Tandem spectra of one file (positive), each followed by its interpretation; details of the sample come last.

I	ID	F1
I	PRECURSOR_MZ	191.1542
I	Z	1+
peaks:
#1 [191.155,100] = precursor
#2 [84.081,34] = C5H10N+
#3 [122.097,18] = C8H12N+ (C4H7N lost)
#4 [172.953,11]
#5 [110.096,5] = C7H12N+ (C5H7N lost)
#6 [148.112,4] = C10H14N+ (C2H5N lost)
#7 [118.046,3]
#8 [103.039,3]
#9 [149.097,3]
#10 [154.942,2]
#11 [163.076,2]
#12 [131.085,2] = C10H11+ (C2H8N2 lost)
#13 [147.118,2]
#14 [173.132,2]
#15 [147.062,2]
#16 [163.110,2]
#17 [133.101,2] = C10H13+ (C2H6N2 lost)
#18 [174.127,2] = C12H16N+ (NH3 lost)
#19 [121.101,2] = C9H13+ (C3H6N2 lost)
#20 [95.050,2]
#21 [136.849,2]
#22 [109.102,2] = C8H13+ (C4H6N2 lost)
$$$$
Best ion formula, uncertain: C12H19N2+. This scan alone may not settle the call. Retention time: 0.9 min.

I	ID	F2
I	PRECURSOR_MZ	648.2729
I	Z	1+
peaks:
#1 [191.103,100] = C7H15N2O4+
#2 [128.071,86] = C6H10NO2+
#3 [138.055,69] = C7H8NO2+
#4 [320.146,51] = C12H22N3O7+
#5 [301.140,34] = C13H21N2O6+
#6 [173.093,33] = C7H13N2O3+
#7 [168.066,26] = C8H10NO3+
#8 [463.203,21]
#9 [257.113,17] = C11H17N2O5+
#10 [186.077,16]
#11 [144.066,14] = C6H10NO3+
#12 [126.055,11] = C6H8NO2+
#13 [329.134,11]
#14 [174.076,10] = C7H12NO4+
#15 [302.135,9] = C12H20N3O6+
#16 [145.097,8] = C6H13N2O2+
#17 [530.601,6]
#18 [182.226,6]
#19 [178.013,6]
#20 [183.126,6]
#21 [154.051,6] = C7H8NO3+
$$$$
Ion C26H42N5O14+, likely [M+H]+ of C26H41N5O14; structure open. Retention time: 0.5 min.
Candidates, with the chance of each: CC(=O)NC1C2OCC(O2)C(O)C1OC(C)C(=O)NC(C)C(=O)NC(CCC(=O)NC(CCCC(N)C(=O)O)C(=O)O)C(=O)O as [M+H]+, p=21% | CC(=O)NC1C(O)OC(CO)C(O)C1OC(C)C(=O)NC(C)C(=O)NC(CCC(=O)NC(CCCC(N)C(=O)O)C(=O)O)C(=O)O as [M+H-H2O]+, p=13% | not listed, p=66%

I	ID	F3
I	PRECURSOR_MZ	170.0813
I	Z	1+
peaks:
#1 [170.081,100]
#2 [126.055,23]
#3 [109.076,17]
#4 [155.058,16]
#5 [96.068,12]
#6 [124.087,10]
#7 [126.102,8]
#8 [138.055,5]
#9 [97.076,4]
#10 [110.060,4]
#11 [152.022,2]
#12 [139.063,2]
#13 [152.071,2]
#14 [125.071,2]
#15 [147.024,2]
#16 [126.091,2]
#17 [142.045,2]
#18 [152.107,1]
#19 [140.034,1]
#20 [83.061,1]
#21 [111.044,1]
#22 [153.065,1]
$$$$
The ion is C8H12NO3+. This scan alone may not settle the call. Retention time: 0.3 min.

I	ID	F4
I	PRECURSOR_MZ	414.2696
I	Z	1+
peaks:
#1 [414.271,100] = precursor
#2 [220.154,32] = C10H22NO4+
#3 [264.182,24] = C12H26NO5+
#4 [352.234,20] = C16H34NO7+ (C2H6O2 lost)
#5 [70.066,20] = C4H8N+
#6 [308.208,19] = C14H30NO6+
#7 [114.091,11] = C6H12NO+
#8 [176.129,10] = C8H18NO3+
#9 [89.060,9] = C4H9O2+
#10 [118.086,7] = C5H12NO2+
#11 [176.092,6] = C7H14NO4+
#12 [409.998,6]
#13 [321.228,6] = C16H33O6+ (C2H7NO3 lost)
#14 [138.055,5] = C7H8NO2+
#15 [315.362,5]
#16 [158.119,5]
$$$$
Ion C18H40NO9+, likely [M+H]+ of C18H39NO9; structure open. Retention time: 0.6 min.
Candidates for C18H39NO9 [M+H]+, with the chance of each: OCCOCCOCCOCCNCCOCCOCCOCCOCCO, p=30% | OCCOCCOCCN(CCOCCOCCO)CCOCCOCCO, p=14% | OCCOCCOCCNCCOCCOCCOCCOCCOCCO, p=5% | not listed, p=51%

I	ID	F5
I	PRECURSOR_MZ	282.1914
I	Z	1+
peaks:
#1 [282.191,100] = precursor
#2 [88.076,67] = C4H10NO+
#3 [196.878,45]
#4 [150.078,37]
#5 [132.102,36] = C6H14NO2+
#6 [70.066,19] = C4H8N+
#7 [180.904,12]
#8 [176.128,11] = C8H18NO3+
#9 [112.896,9]
#10 [114.091,7] = C6H12NO+
#11 [264.179,6]
#12 [220.154,6] = C10H22NO4+ (C2H6O2 lost)
#13 [114.893,3]
#14 [139.915,2]
$$$$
Best ion formula, uncertain: C12H28NO6+. Retention time: 0.3 min.
Candidates for C12H27NO6 [M+H]+, with the chance of each: NCCOCCOCCOCCOCCOCCO, p=7% | 2-[2-[bis[2-(2-hydroxyethoxy)ethyl]amino]ethoxy]ethanol, OCCOCCN(CCOCCO)CCOCCO, p=3% | not listed, p=90%

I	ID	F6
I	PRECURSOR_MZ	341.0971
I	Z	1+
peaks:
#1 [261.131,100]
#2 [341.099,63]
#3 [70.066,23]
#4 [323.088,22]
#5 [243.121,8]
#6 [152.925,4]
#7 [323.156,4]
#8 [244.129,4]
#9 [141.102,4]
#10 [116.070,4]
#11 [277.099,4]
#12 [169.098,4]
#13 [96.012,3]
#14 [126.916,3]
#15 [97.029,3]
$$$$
Losses from the precursor: H2O to 323.088, HPO3 to 261.131. Low-mass fragments fit 70.066 C4H8N+. Often a marker: 70.066 (proline immonium); isomers are possible. Retention time: 0.5 min.

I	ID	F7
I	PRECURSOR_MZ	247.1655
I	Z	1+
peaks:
#1 [247.165,100] = precursor
#2 [104.107,27] = C5H14NO+
#3 [118.086,11] = C5H12NO2+
#4 [160.097,10] = C7H14NO3+ (C4H9NO lost)
#5 [88.076,5] = C4H10NO+
#6 [130.098,4]
#7 [142.087,4] = C7H12NO2+
#8 [112.896,4]
#9 [114.893,2]
#10 [70.065,2] = C4H8N+
#11 [112.076,1] = C6H10NO+
#12 [86.096,1] = C5H12N+
#13 [84.081,1]
#14 [72.081,1]
#15 [144.102,1]
#16 [124.076,1]
#17 [114.091,1]
#18 [112.087,1]
$$$$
Best ion formula, uncertain: C11H23N2O4+. Retention time: 0.3 min.

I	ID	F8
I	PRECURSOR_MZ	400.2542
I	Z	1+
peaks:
#1 [118.086,100]
#2 [400.255,13] = precursor
#3 [88.076,10]
#4 [87.044,9] = C4H7O2+
#5 [89.060,8] = C4H9O2+
#6 [133.086,4] = C6H13O3+
#7 [106.087,4]
#8 [70.065,3]
#9 [131.071,3]
$$$$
Best ion formula, uncertain: C17H38NO9+. This spectrum alone may not be enough to confirm it. Retention time: 1.1 min.

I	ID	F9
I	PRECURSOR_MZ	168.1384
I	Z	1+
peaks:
#1 [168.138,100] = precursor
#2 [141.055,44]
#3 [60.045,25] = C2H6NO+
#4 [70.066,22] = C4H8N+ (C6H10O lost)
#5 [109.101,14] = C8H13+ (C2H5NO lost)
#6 [109.029,13]
#7 [81.070,13] = C6H9+ (C4H9NO lost)
#8 [107.086,12] = C8H11+ (C2H7NO lost)
#9 [126.031,8]
#10 [108.081,6] = C7H10N+ (C3H8O lost)
#11 [123.080,6] = C8H11O+ (C2H7N lost)
#12 [67.055,5] = C5H7+
#13 [86.060,5] = C4H8NO+ (C6H10 lost)
#14 [109.065,5] = C7H9O+ (C3H9N lost)
#15 [125.060,5]
#16 [126.091,4] = C7H12NO+ (C3H6 lost)
#17 [111.044,4]
#18 [94.065,3] = C6H8N+ (C4H10O lost)
#19 [105.070,3] = C8H9+ (C2H9NO lost)
#20 [151.076,3]
#21 [79.054,3] = C6H7+ (C4H11NO lost)
#22 [110.068,3]
$$$$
The ion is C10H18NO+. This scan alone may not settle the call. Retention time: 1.1 min.

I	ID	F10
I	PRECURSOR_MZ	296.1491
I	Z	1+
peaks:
#1 [296.149,100] = precursor
#2 [86.097,21] = C5H12N+
#3 [191.071,13] = C11H11O3+
#4 [87.100,9]
#5 [102.055,7] = C4H8NO2+
#6 [167.070,6] = C9H11O3+
#7 [88.076,6] = C4H10NO+
#8 [164.093,6]
#9 [106.086,5] = C4H12NO2+
#10 [165.055,4] = C9H9O3+
#11 [197.081,3] = C10H13O4+ (C5H9NO lost)
#12 [70.066,3] = C4H8N+
#13 [182.081,3] = C9H12NO3+
#14 [114.091,2] = C6H12NO+
#15 [72.935,2]
$$$$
Best ion formula, uncertain: C15H22NO5+. Retention time: 1.0 min.

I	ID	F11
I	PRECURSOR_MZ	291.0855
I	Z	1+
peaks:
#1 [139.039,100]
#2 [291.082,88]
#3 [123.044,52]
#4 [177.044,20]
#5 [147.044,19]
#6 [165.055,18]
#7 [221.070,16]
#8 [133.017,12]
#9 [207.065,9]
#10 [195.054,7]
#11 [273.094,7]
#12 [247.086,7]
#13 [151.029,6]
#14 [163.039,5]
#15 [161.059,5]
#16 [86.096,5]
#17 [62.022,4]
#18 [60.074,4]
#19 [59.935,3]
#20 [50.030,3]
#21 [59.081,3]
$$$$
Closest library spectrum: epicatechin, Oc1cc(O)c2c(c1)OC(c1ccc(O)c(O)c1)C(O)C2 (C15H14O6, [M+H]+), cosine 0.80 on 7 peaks; too weak to name it. Ranked ion formulas (unconfirmed): C15H15O6+, score 0.20. Low-mass fragments fit 139.039 C7H7O3+, 123.044 C7H7O2+. Retention time: 0.7 min.

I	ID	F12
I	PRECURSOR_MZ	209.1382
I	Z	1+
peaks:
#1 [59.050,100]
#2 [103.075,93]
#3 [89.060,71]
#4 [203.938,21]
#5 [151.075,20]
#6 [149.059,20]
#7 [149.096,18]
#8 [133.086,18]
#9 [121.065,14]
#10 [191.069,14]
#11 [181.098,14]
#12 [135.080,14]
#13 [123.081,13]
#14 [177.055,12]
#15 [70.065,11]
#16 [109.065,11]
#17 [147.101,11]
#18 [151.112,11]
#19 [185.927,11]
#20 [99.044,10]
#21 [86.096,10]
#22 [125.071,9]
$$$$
Low-mass fragments fit 147.101 C7H15O3+, 133.086 C6H13O3+, 125.071 C6H9N2O+, 103.075 C5H11O2+, 89.060 C4H9O2+, 86.096 C5H12N+, 70.065 C4H8N+, 59.050 C3H7O+. Often a marker: 133.086 (polyethylene glycol unit), 89.060 (polyethylene glycol unit); isomers are possible. Retention time: 1.1 min.

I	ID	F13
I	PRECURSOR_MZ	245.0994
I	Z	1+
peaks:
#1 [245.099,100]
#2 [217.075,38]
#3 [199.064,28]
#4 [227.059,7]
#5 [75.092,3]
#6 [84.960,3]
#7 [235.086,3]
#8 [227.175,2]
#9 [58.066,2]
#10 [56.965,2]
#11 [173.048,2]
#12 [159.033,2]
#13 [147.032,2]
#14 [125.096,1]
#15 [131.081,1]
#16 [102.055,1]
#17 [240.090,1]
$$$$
The ion is C9H18NaO6+. Another ion of the same compound would help confirm this. Retention time: 0.8 min.

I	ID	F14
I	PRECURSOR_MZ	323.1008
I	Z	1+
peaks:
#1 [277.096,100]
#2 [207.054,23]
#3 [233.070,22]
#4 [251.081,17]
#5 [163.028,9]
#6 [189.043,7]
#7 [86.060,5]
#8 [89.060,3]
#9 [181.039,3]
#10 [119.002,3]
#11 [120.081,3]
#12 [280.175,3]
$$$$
Likely metal adduct ion. Retention time: 0.7 min.

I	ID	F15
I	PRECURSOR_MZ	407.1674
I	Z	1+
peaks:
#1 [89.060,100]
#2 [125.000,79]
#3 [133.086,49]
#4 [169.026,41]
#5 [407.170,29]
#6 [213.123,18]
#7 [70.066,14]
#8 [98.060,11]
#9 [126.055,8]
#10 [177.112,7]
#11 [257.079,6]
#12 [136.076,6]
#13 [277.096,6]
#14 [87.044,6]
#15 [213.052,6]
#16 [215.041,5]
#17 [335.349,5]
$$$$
Low-mass fragments fit 136.076 C8H10NO+, 133.086 C6H13O3+, 126.055 C6H8NO2+, 98.060 C5H8NO+, 89.060 C4H9O2+, 87.044 C4H7O2+, 70.066 C4H8N+. Often a marker: 133.086 (polyethylene glycol unit), 89.060 (polyethylene glycol unit); isomers are possible. Retention time: 0.7 min.

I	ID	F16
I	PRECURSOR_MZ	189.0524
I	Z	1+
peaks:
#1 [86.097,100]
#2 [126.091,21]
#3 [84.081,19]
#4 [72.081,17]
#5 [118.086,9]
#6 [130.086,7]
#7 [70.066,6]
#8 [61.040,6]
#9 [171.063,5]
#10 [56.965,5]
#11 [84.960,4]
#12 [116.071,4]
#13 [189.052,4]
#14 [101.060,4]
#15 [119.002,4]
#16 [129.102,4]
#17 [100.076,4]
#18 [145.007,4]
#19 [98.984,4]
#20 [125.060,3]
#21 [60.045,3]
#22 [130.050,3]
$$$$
Low-mass fragments fit 84.081 C5H10N+, 72.081 C4H10N+, 70.066 C4H8N+. Often a marker: 84.081 (lysine or pipecolate immonium); isomers are possible. Retention time: 0.4 min.

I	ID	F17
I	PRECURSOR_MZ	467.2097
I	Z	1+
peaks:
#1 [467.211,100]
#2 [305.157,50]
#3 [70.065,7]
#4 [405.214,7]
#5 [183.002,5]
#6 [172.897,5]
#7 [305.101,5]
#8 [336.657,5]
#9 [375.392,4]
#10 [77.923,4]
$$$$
Losses from the precursor: C6H10O5 to 305.157. Low-mass fragments fit 70.065 C4H8N+. Retention time: 1.0 min.

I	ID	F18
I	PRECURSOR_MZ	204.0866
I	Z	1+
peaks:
#1 [138.055,100] = C7H8NO2+ (CH6O3 lost)
#2 [126.055,59] = C6H8NO2+ (C2H6O3 lost)
#3 [60.045,41] = C2H6NO+
#4 [84.045,32] = C4H6NO+
#5 [144.066,28] = C6H10NO3+ (C2H4O2 lost)
#6 [96.045,22] = C5H6NO+
#7 [85.029,20] = C4H5O2+
#8 [204.087,19] = precursor
#9 [114.055,11] = C5H8NO2+ (C3H6O3 lost)
#10 [98.060,10] = C5H8NO+
#11 [101.017,9]
#12 [141.091,8]
#13 [120.081,8]
#14 [158.118,8]
#15 [153.926,8]
#16 [168.066,8] = C8H10NO3+ (2 H2O lost)
#17 [97.028,7] = C5H5O2+
$$$$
[M+H-H2O]+ of C8H15NO6; probably N-acetylglucosamine, CC(=O)NC1C(O)OC(CO)C(O)C1O or a near isomer. Class: Organooxygen compounds. Retention time: 0.7 min.
Candidates for C8H15NO6 [M+H-H2O]+, with the chance of each: N-acetylglucosamine, CC(=O)NC1C(O)OC(CO)C(O)C1O, p=44% | N-Acetyl-D-Mannosamine, CC(=O)NC(C=O)C(O)C(O)C(O)CO, p=5% | not listed, p=51%

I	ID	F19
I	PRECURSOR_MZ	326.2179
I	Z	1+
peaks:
#1 [326.217,100] = precursor
#2 [176.128,28] = C8H18NO3+
#3 [132.102,28] = C6H14NO2+
#4 [220.154,17] = C10H22NO4+
#5 [114.091,16] = C6H12NO+
#6 [70.066,15] = C4H8N+
#7 [158.922,6]
#8 [88.076,5] = C4H10NO+
#9 [264.181,5] = C12H26NO5+ (C2H6O2 lost)
#10 [180.904,5]
#11 [89.060,3] = C4H9O2+
#12 [85.028,3] = C4H5O2+
#13 [312.856,3]
#14 [206.055,3]
#15 [72.081,2] = C4H10N+
#16 [146.982,2]
#17 [80.893,2]
#18 [139.915,2]
#19 [79.086,2]
#20 [152.107,2] = C9H14NO+
#21 [102.006,2]
#22 [251.871,2]
$$$$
Ion C14H32NO7+, likely [M+H]+ of C14H31NO7; structure open. Retention time: 0.3 min.
Candidates for C14H31NO7 [M+H]+, with the chance of each: OCCOCCNCCOCCOCCOCCOCCO, p=21% | 2-[bis[2-[2-(2-hydroxyethoxy)ethoxy]ethyl]amino]ethanol, OCCOCCOCCN(CCO)CCOCCOCCO, p=13% | OCCOCCOCCN(CCOCCO)CCOCCO, p=10% | OCCOCCOCCNCCOCCOCCOCCO, p=9% | not listed, p=47%

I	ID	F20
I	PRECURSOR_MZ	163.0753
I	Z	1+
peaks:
#1 [105.034,100] = C7H5O+ (C3H6O lost)
#2 [163.075,27] = precursor
#3 [87.044,11] = C4H7O2+ (C6H4 lost)
#4 [147.976,9]
#5 [62.990,5]
#6 [117.012,4]
#7 [59.050,4] = C3H7O+
#8 [99.001,4]
$$$$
Ion C10H11O2+, likely [M+H]+ of C10H10O2; structure open. This scan alone may not settle the call. Retention time: 0.5 min.
Candidates for C10H10O2 [M+H]+, with the chance of each: Allyl benzoate, C=CCOC(=O)c1ccccc1, p=23% | Benzoylacetone, CC(=O)CC(=O)c1ccccc1, p=16% | 3-methyl-2,4-benzodioxepine, CC1OC=c2ccccc2=CO1, p=14% | not listed, p=47%

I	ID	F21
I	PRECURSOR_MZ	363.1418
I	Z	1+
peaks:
#1 [89.060,100] = C4H9O2+
#2 [125.000,74] = C2H6O4P+
#3 [133.086,55] = C6H13O3+
#4 [363.141,44] = precursor
#5 [169.026,36] = C4H10O5P+
#6 [169.098,10]
#7 [177.113,9] = C8H17O4+
#8 [213.053,9] = C6H14O6P+
#9 [70.065,8]
#10 [98.984,8] = H4O4P+
#11 [129.102,7]
#12 [72.081,6]
#13 [231.063,6] = C6H16O7P+
#14 [86.097,5]
#15 [151.031,5]
#16 [87.044,5] = C4H7O2+
#17 [207.879,4]
#18 [119.964,4]
#19 [242.778,4]
#20 [106.086,4]
$$$$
[M+H]+ of C12H27O10P; best candidate, uncertain: hexaethylene glycol monophosphate, O=P(O)(O)OCCOCCOCCOCCOCCOCCO. Class: Organic phosphoric acids and derivatives. Retention time: 0.5 min.
Candidates for C12H27O10P [M+H]+, with the chance of each: hexaethylene glycol monophosphate, O=P(O)(O)OCCOCCOCCOCCOCCOCCO, p=63% | bis[2-[2-(2-hydroxyethoxy)ethoxy]ethyl] hydrogen phosphate, O=P(O)(OCCOCCOCCO)OCCOCCOCCO, p=11% | not listed, p=26%

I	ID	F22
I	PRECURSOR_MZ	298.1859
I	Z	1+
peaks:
#1 [136.062,100]
#2 [253.128,41] = C10H21O7+ (C2H7N lost)
#3 [103.039,31] = C4H7O3+
#4 [207.123,21] = C9H19O5+ (C3H9NO2 lost)
#5 [133.086,20] = C6H13O3+
#6 [87.044,18] = C4H7O2+
#7 [89.060,16] = C4H9O2+
#8 [235.118,15] = C10H19O6+ (C2H9NO lost)
#9 [131.070,14] = C6H11O3+
#10 [121.086,11] = C5H13O3+
#11 [60.081,6] = C3H10N+
#12 [298.189,5] = precursor
#13 [177.033,5]
#14 [147.066,5] = C6H11O4+
#15 [61.011,4]
#16 [239.115,4]
#17 [167.937,4]
#18 [209.809,4]
$$$$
Best ion formula, uncertain: C12H28NO7+. Another ion of the same compound would help confirm this. Retention time: 0.8 min.

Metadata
Organism: Homo sapiens
MS platform: Q Exactive
Run details: time: day 18; material: saliva swab; extract: methanol-water (4:1); treatment: bacteriophage therapy with antibiotics; clinical group: Staphylococcus aureus device infection; method: C18 reverse phase, positive ESI, Q Exactive
Study: Bacteriophage
Tags: Bacteriophage, Bacteria, Infection, Swabs, Human, metabolomics
